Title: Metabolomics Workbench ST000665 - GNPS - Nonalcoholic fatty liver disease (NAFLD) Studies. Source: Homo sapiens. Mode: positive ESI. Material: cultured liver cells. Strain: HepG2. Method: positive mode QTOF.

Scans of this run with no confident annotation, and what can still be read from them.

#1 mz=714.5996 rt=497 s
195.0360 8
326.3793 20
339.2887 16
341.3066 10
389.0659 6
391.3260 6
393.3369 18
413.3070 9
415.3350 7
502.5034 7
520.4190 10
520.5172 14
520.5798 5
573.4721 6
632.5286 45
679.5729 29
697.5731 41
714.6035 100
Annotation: Best ion formula, uncertain: C43H81NNaO5+. This ion alone may not settle the call.

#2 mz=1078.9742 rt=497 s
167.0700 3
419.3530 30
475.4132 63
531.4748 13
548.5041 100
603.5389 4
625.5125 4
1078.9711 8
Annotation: Best ion formula, uncertain: C70H128NO6+. This ion alone may not settle the call. Much of the strong signal is not assigned to this ion.

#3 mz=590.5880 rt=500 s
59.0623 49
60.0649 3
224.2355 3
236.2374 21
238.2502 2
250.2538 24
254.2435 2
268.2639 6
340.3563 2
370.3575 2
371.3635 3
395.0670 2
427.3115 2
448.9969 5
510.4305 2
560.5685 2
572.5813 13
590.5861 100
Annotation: Best ion formula, uncertain: C39H76NO2+. Confidence 0.81.
Peak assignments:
m/z 590.5861 precursor
m/z 572.5813 C39H74NO+ loss of H2O
m/z 340.3563 C22H46NO+
m/z 268.2639 C17H34NO+
m/z 250.2538 C17H32N+
m/z 236.2374 C16H30N+

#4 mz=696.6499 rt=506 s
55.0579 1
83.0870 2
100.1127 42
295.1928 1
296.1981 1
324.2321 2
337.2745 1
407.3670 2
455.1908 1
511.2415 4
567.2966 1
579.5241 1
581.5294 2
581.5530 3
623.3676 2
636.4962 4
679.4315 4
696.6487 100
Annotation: Best ion formula, uncertain: C43H86NO5+. Confidence 0.70.
Ranked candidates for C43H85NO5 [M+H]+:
CC(C)CCC(COC(=O)CCCCCCCC(CCCCCCCC(=O)OCC(CCC(C)C)C(C)C)OCCCCN(C)C)C(C)C 28%
something else 72%
Peak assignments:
m/z 696.6487 precursor
m/z 581.5530 C37H73O4+ loss of C6H13NO
m/z 100.1127 C6H14N+

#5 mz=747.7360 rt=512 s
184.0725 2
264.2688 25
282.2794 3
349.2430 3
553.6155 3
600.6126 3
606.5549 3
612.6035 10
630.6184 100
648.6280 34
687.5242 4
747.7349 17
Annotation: Tentatively the lipid Cer 48:3;O2 (C48H91NO3, [M+NH4]+). Confidence 0.64.
Peak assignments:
m/z 747.7349 precursor
m/z 648.6280 C42H82NO3+ loss of C6H13N
m/z 630.6184 C42H80NO2+ loss of C6H15NO
m/z 264.2688 C18H34N+

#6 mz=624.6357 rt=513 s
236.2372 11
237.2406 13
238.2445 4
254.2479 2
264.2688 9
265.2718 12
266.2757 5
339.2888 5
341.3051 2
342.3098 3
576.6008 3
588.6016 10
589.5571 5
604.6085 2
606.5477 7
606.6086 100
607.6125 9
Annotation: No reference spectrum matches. Tentative formulas, best first: C39H82N3O2+ (46% of fragment height).

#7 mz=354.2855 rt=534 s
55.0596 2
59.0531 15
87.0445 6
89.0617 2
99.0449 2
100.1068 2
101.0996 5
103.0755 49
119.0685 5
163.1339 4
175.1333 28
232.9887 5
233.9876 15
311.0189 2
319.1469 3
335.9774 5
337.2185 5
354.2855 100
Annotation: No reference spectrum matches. Formula: undetermined. Low-mass fragments fit 163.1339 C8H19O3+, 87.0445 C4H7O2+.

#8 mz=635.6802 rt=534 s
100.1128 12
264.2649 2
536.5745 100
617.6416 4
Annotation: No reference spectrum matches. Tentative formulas, best first: C42H87N2O+ (66% of fragment height). The first would be C42H86N2O as [M+H]+. Assuming C42H87N2O+: assigned ions: 536.5745 C36H74NO+, 100.1128 C6H14N+.
